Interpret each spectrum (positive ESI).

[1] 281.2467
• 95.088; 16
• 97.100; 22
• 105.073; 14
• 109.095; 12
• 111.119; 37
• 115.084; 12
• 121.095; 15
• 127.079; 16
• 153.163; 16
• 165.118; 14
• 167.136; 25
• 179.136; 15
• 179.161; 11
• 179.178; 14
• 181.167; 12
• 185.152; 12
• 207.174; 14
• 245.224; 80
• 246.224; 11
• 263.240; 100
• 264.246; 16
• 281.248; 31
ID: Best ion formula, uncertain: C18H33O2+. tR 7.3 min.

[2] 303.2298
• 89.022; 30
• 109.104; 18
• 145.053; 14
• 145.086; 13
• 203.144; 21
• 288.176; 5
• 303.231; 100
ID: Best ion formula, uncertain: C18H32NaO2+. This ion alone may not settle the call. tR 7.3 min.

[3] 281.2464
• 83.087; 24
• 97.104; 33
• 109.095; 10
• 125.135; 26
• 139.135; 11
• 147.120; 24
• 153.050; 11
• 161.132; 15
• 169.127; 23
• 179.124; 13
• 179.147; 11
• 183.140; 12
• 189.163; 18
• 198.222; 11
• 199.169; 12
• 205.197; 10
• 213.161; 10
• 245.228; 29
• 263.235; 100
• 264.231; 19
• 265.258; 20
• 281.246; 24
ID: Tentatively the lipid FA 18:2 (C18H32O2, [M+H]+). Much of the strong signal is not assigned to this ion. tR 7.3 min.

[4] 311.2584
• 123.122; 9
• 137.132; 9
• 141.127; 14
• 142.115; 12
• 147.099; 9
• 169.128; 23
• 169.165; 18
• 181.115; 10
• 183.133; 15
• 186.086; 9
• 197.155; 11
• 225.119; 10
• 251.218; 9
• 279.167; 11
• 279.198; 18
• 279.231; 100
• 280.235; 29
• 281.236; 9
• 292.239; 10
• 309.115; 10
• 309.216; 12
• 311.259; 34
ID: Composition C19H35O3+; not identified further. This scan alone may not settle the call. tR 7.2 min.

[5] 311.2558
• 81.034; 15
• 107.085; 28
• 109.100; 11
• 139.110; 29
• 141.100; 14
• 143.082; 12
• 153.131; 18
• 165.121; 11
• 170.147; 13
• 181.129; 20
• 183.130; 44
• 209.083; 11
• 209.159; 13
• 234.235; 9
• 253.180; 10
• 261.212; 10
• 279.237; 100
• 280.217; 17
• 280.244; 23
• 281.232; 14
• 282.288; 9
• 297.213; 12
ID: Best ion formula, uncertain: C19H35O3+. This scan alone may not settle the call. Much of the strong signal is not assigned to this ion. tR 7.3 min.

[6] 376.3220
• 91.048; 7
• 110.104; 7
• 121.065; 54 C8H9O+
• 122.066; 7
• 133.108; 8
• 138.090; 20 C8H12NO+
• 172.079; 6
• 179.172; 5
• 227.146; 4
• 273.207; 4
• 283.262; 5 C18H35O2+ (C6H7N lost)
• 303.228; 6 C20H31O2+ (C4H11N lost)
• 337.096; 2
• 361.172; 3
• 374.314; 5
• 376.320; 100 C24H42NO2+ precursor
ID: C24H42NO2+; most likely C24H41NO2 as [M+H]+. No structure assigned. tR 7.3 min.

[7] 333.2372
• 133.085; 4
• 149.003; 3
• 149.027; 4
• 149.060; 30 C9H9O2+
• 149.086; 4
• 203.182; 2
• 239.180; 3 C18H23+ (C3H10O3 lost)
• 251.049; 2
• 273.277; 3
• 287.281; 2
• 313.284; 4
• 331.089; 3
• 331.168; 8
• 331.212; 8
• 333.240; 100 C21H33O3+ precursor
ID: Best ion formula, uncertain: C21H33O3+. This scan alone may not settle the call. tR 7.2 min.

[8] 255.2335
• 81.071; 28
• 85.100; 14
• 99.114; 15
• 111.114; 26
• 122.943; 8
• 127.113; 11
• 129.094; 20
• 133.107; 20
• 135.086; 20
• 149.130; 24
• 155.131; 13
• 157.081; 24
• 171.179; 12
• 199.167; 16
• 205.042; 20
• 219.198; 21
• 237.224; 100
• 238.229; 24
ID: Composition C16H31O2+; not identified further. This scan alone may not settle the call. Much of the strong signal is not assigned to this ion. tR 7.3 min.

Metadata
Source given for the study: environmental samples
Mass spectrometer: maXis
Setting: semi-arid steppe facility
Treatment: cadaver decomposition
Method: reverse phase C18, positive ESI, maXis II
Material: soil swab near human cadaver
Title: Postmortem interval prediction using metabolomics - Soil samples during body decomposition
